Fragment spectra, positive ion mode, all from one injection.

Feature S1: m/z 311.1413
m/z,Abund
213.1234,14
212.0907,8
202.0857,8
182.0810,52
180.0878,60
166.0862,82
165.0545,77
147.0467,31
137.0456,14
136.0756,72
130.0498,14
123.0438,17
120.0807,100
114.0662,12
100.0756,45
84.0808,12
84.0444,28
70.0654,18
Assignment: Formula candidates: C15H23N2O3S+ (score 0.24, explains 78%). Low-mass fragments fit 136.0756 C8H10NO+, 130.0498 C5H8NO3+, 123.0438 C7H7O2+, 120.0807 C8H10N+, 100.0756 C5H10NO+, 84.0808 C5H10N+, 84.0444 C4H6NO+, 70.0654 C4H8N+. Retention time: 0.5 min.

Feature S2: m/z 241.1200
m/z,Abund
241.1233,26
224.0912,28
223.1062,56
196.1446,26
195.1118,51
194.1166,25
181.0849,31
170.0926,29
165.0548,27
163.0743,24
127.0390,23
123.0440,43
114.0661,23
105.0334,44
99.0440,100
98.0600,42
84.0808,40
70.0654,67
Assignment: Precursor loses C6H6 to 163.0743. Low-mass fragments fit 127.0390 C6H7O3+, 123.0440 C7H7O2+, 99.0440 C5H7O2+, 98.0600 C5H8NO+, 84.0808 C5H10N+, 70.0654 C4H8N+. Retention time: 0.7 min.

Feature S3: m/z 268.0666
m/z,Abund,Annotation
222.1232,5,
208.1455,8,
205.1087,7,
164.1064,8,
148.1119,23,
136.0616,17,
130.0497,95,C5H8NO3+ (loss of C4H10OS2)
121.0278,28,C7H5O2+ (loss of C2H13NO2S2)
121.0140,71,C4H9S2+ (loss of C5H9NO4)
99.0440,15,C5H7O2+ (loss of C4H11NO2S2)
93.0699,4,C7H9+ (loss of C2H9NO4S2)
89.0419,33,
88.0393,100,C3H6NO2+ (loss of C6H12O2S2)
84.0808,20,C5H10N+ (loss of C4H8O4S2)
84.0444,26,C4H6NO+ (loss of C5H12O3S2)
73.0107,7,C3H5S+ (loss of C6H13NO4S)
70.0654,5,C4H8N+ (loss of C5H10O4S2)
61.0399,8,
Assignment: [M+H]+ of C9H17NO4S2; a weak lead is CSCCCS(=O)CC(NC(C)=O)C(=O)O or something close to it. Confidence 0.50. Retention time: 0.8 min.
Chance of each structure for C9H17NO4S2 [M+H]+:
  0.35 CSCCCS(=O)CC(NC(C)=O)C(=O)O
  0.65 none of these

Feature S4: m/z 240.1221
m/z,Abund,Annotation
240.1232,47,precursor
205.1221,40,
194.0939,41,C11H14O3+•
193.1332,47,
181.0717,59,
180.0646,44,C9H10NO3+ (loss of C3H8O)
178.0864,24,C10H12NO2+ (loss of C2H6O2)
163.0755,28,C10H11O2+ (loss of C2H7NO2)
134.0963,60,C9H12N+ (loss of C3H6O4)
114.0662,25,
113.0418,28,
109.0648,25,C7H9O+ (loss of C5H9NO3)
105.0334,100,C7H5O+ (loss of C5H13NO3)
89.0597,40,C4H9O2+ (loss of C8H9NO2)
84.0809,43,C5H10N+ (loss of C7H8O4)
81.0337,28,C5H5O+ (loss of C7H13NO3)
70.0654,31,C4H8N+ (loss of C8H10O4)
57.0339,22,C3H5O+ (loss of C9H13NO3)
Assignment: Likely formula C12H17NO4 ([M+H]+, ion C12H18NO4+). This scan alone may not settle the call. Confidence 0.78. Retention time: 0.9 min.

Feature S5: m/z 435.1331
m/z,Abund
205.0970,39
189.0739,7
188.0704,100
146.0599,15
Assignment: Formula candidates: C19H23N4O6S+ (score 0.25, explains 100%). Retention time: 1.0 min.

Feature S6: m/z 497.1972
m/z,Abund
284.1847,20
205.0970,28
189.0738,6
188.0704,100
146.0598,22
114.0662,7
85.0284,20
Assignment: Low-mass fragments fit 114.0662 C4H8N3O+, 85.0284 C4H5O2+. Retention time: 1.0 min.

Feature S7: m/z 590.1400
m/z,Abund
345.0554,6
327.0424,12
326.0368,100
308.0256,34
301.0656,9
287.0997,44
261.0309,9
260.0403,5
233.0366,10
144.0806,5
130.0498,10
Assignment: Formula candidates: C30H28N3O6S2+ (score 0.10, explains 100%). Low-mass fragments fit 144.0806 C10H10N+, 130.0498 C5H8NO3+. Retention time: 1.5 min.

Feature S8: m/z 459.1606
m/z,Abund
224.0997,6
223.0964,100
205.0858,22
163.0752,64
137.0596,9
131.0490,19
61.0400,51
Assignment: Formula candidates: C19H27N2O11+ (score 0.73, explains 97%). The first would be C19H26N2O11 as [M+H]+. Assuming C19H27N2O11+: peaks explained: 223.0964 C12H15O4+, 205.0858 C12H13O3+, 163.0752 C10H11O2+, 137.0596 C8H9O2+, 131.0490 C9H7O+. Retention time: 2.2 min.

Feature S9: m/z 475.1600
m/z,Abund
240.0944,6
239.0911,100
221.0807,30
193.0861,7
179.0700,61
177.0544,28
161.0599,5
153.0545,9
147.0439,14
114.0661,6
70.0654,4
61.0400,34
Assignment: Formula candidates: C25H23N4O6+ (score 0.10, explains 94%). Low-mass fragments fit 153.0545 C8H9O3+, 114.0661 C4H8N3O+. Retention time: 2.3 min.

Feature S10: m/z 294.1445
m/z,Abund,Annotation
294.1422,4,precursor
276.1277,9,
251.1385,24,C13H19N2O3+ (loss of HNCO)
212.1106,4,
206.1284,9,C11H16N3O+ (loss of C3H4O3)
189.1020,50,C11H13N2O+ (loss of C3H7NO3)
179.1256,4,
178.1224,100,C11H16NO+ (loss of C3H4N2O3)
155.1064,8,C9H15O2+ (loss of C5H5N3O2)
146.0963,4,C10H12N+ (loss of C4H8N2O4)
137.0959,6,C9H13O+ (loss of C5H7N3O3)
134.0963,6,C9H12N+ (loss of C5H8N2O4)
122.0269,10,
120.0112,15,
109.1011,13,C8H13+ (loss of C6H7N3O4)
109.0758,8,C6H9N2+ (loss of C8H11NO4)
100.0755,18,C5H10NO+ (loss of C9H10N2O3)
95.0853,12,C7H11+ (loss of C7H9N3O4)
Assignment: Likely formula C14H19N3O4 ([M+H]+, ion C14H20N3O4+). Likely class: Carboxylic acids and derivatives. Confidence 0.90. Retention time: 2.7 min.

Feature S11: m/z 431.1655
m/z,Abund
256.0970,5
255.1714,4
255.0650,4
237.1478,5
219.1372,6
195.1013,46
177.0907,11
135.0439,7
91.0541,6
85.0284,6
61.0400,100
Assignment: Formula candidates: C18H27N2O10+ (score 0.72, explains 91%). Assuming C18H27N2O10+: peaks explained: 256.0970 C15H14NO3+, 255.0650 C15H11O4+, 237.1478 C14H21O3+, 219.1372 C14H19O2+, 195.1013 C11H15O3+, 177.0907 C11H13O2+, 135.0439 C8H7O2+, 91.0541 C7H7+, 85.0284 C4H5O2+. Retention time: 2.7 min.

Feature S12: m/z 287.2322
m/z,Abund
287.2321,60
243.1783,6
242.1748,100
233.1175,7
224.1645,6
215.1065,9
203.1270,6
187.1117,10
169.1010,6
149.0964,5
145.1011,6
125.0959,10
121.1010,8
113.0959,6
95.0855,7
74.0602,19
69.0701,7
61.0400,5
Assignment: Formula candidates: C15H31N2O3+ (score 0.31, explains 66%). Precursor loses C2H7N to 242.1748. Low-mass fragments fit 125.0959 C8H13O+, 113.0959 C7H13O+, 95.0855 C7H11+, 74.0602 C3H8NO+, 69.0701 C5H9+. Retention time: 2.8 min.

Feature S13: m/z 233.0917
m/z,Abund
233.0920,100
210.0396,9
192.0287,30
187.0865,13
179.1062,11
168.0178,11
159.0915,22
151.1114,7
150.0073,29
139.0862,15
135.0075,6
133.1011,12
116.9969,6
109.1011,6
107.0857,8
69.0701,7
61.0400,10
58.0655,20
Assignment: The ion is C12H13N2O3+. This scan alone may not settle the call. Retention time: 3.0 min.

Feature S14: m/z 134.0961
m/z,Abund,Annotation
134.0962,100,precursor
117.0695,6,C9H9+ (loss of NH3)
116.0707,5,
107.0854,12,C8H11+ (loss of HCN)
106.0730,5,
106.0649,11,C7H8N+ (loss of C2H4)
105.0698,36,C8H9+ (loss of CH3N)
105.0333,11,
97.0282,9,
95.0489,4,
93.0698,10,C7H9+ (loss of C2H3N)
91.0540,24,C7H7+ (loss of C2H5N)
87.0995,8,
80.0495,7,C5H6N+ (loss of C4H6)
79.0543,13,C6H7+ (loss of C3H5N)
79.0093,4,
74.0601,6,
69.0338,9,
Assignment: Likely formula C9H11N ([M+H]+, ion C9H12N+). Confidence 0.74. Retention time: 3.1 min.
Chance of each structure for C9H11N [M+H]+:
  0.15 Tetrahydroisoquinoline, c1ccc2c(c1)CCNC2
  0.07 nona-3,5,7-trienenitrile, CC=CC=CC=CCC#N
  0.78 none of these

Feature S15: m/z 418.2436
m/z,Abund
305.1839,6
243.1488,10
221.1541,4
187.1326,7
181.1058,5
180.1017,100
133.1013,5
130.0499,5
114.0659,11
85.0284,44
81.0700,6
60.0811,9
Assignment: Formula candidates: C21H32N5O4+ (score 0.09, explains 97%). Low-mass fragments fit 114.0659 C4H8N3O+, 85.0284 C4H5O2+, 81.0700 C6H9+, 60.0811 C3H10N+. Retention time: 3.4 min.

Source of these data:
Source: Homo sapiens
Mass spectrometer: Q Exactive
Preparation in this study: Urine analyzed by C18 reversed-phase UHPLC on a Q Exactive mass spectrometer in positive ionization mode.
Run details: method: C18 RP-UHPLC positive mode, Q Exactive; clinical group: healthy; material: urine
Title: SEED Grants - - Urine
Repository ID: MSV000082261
